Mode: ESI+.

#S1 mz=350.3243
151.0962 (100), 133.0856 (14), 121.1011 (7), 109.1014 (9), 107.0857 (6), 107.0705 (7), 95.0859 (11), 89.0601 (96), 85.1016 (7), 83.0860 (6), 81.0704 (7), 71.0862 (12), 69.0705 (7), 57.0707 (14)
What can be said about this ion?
Small ions: 109.1014 C8H13+, 107.0857 C8H11+, 107.0705 C4H11O3+, 95.0859 C7H11+, 89.0601 C4H9O2+, 85.1016 C6H13+, 83.0860 C6H11+, 81.0704 C6H9+, 71.0862 C5H11+, 69.0705 C5H9+, 57.0707 C4H9+. Retention 723 s.

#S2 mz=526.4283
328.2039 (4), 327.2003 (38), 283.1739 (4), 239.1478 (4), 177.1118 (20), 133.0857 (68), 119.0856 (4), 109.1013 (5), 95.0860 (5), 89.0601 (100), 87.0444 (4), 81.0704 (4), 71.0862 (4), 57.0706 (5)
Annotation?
Small ions: 95.0860 C7H11+, 89.0601 C4H9O2+. Retention 724 s.

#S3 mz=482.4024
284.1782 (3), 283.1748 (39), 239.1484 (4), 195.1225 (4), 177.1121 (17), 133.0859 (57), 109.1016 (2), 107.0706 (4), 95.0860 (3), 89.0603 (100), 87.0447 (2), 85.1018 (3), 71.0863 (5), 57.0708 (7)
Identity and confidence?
Small ions: 89.0603 C4H9O2+, 71.0863 C5H11+, 57.0708 C4H9+. Retention 724 s.

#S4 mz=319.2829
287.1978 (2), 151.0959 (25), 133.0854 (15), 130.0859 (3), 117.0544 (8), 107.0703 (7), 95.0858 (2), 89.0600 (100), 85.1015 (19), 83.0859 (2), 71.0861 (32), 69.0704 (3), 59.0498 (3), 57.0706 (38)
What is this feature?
Small ions: 89.0600 C4H9O2+, 85.1015 C6H13+, 71.0861 C5H11+, 57.0706 C4H9+. Retention 726 s.

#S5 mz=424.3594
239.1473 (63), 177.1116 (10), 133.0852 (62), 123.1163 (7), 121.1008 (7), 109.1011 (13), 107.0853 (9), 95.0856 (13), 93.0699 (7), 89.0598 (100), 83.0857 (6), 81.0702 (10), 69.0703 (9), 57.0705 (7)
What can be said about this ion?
Small ions: 95.0856 C7H11+, 93.0699 C7H9+, 89.0598 C4H9O2+, 83.0857 C6H11+, 81.0702 C6H9+, 69.0703 C5H9+, 57.0705 C4H9+. Retention 736 s.

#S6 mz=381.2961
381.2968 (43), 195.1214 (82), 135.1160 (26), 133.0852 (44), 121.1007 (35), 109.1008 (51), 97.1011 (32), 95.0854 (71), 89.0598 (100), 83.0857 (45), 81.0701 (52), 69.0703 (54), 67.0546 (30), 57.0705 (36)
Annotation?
Small ions: 95.0854 C7H11+, 89.0598 C4H9O2+, 83.0857 C6H11+, 81.0701 C6H9+, 69.0703 C5H9+, 67.0546 C5H7+, 57.0705 C4H9+. Retention 737 s.

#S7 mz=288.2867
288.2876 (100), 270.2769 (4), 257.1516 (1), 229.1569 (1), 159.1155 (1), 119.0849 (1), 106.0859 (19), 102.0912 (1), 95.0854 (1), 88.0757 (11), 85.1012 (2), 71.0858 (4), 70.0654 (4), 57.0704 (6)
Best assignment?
Precursor loses H2O to 270.2769. Small ions: 88.0757 C4H10NO+, 85.1012 C6H13+, 71.0858 C5H11+, 70.0654 C4H8N+, 57.0704 C4H9+. Retention 738 s.

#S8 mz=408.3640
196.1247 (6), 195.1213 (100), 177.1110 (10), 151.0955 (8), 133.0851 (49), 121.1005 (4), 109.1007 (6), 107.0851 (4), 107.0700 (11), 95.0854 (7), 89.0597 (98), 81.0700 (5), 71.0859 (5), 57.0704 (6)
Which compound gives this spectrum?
Small ions: 89.0597 C4H9O2+, 81.0700 C6H9+, 57.0704 C4H9+. Retention 738 s.

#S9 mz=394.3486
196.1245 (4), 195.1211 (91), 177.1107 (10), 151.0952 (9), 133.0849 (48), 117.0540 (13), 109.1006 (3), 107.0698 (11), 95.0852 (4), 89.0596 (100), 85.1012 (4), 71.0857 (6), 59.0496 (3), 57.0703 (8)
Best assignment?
Small ions: 89.0596 C4H9O2+, 71.0857 C5H11+, 57.0703 C4H9+. Retention 739 s.

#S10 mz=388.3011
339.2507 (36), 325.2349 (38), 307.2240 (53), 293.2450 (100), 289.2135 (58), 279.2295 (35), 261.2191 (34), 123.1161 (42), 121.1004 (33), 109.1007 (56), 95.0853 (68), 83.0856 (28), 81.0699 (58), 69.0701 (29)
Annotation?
Small ions: 83.0856 C6H11+, 81.0699 C6H9+, 69.0701 C5H9+. Retention 739 s.

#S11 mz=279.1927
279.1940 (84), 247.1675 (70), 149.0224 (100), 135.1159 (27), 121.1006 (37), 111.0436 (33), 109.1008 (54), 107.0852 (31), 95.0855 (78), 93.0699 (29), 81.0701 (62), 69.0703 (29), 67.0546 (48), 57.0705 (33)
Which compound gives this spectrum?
Ion formula probably C12H27N2O5+. The call may need more than this one scan. Retention 741 s.

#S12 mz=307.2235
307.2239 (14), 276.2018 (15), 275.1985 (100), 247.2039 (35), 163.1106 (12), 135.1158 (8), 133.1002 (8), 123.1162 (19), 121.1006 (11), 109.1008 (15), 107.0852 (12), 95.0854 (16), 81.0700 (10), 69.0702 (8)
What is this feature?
Precursor loses CH4O to 275.1985, C2H4O2 to 247.2039. Small ions: 81.0700 C6H9+, 69.0702 C5H9+. Candidate ion formulas, none certain: C14H31N2O5+ (45% of fragment height). Retention 741 s.

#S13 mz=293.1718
261.1826 (13), 261.1468 (96), 233.1520 (92, C13H22NaO2+), 219.1365 (76, C12H20NaO2+), 191.1051 (18, C10H16NaO2+), 129.0540 (100, C4H10NaO3+), 121.1007 (14), 109.1008 (20), 107.0852 (14), 101.0595 (94, C5H9O2+), 95.0855 (24, C7H11+), 81.0701 (20, C6H9+), 59.0497 (16, C3H7O+), 57.0705 (14, C4H9+)
Identity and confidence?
Ion formula probably C15H26NaO4+. A better scan would help confirm this. Retention 743 s.

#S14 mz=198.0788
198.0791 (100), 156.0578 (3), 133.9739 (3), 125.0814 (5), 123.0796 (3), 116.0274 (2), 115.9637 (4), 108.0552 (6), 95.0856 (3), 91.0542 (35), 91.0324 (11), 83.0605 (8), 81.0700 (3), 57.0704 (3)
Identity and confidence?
Small ions: 95.0856 C7H11+, 91.0542 C7H7+, 83.0605 C4H7N2+, 81.0700 C6H9+, 57.0704 C4H9+. Retention 744 s.

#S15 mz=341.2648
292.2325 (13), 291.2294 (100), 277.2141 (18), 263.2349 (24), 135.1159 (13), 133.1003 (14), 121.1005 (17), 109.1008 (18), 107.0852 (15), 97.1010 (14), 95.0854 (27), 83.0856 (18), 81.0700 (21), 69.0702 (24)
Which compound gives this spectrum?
Small ions: 83.0856 C6H11+, 81.0700 C6H9+, 69.0702 C5H9+. Retention 744 s.

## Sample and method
Listed for the study as a whole: Synechococcus, environmental samples
Instrument: Q Exactive
Material: marine DOM
Method: Pos mode, MS2
Project: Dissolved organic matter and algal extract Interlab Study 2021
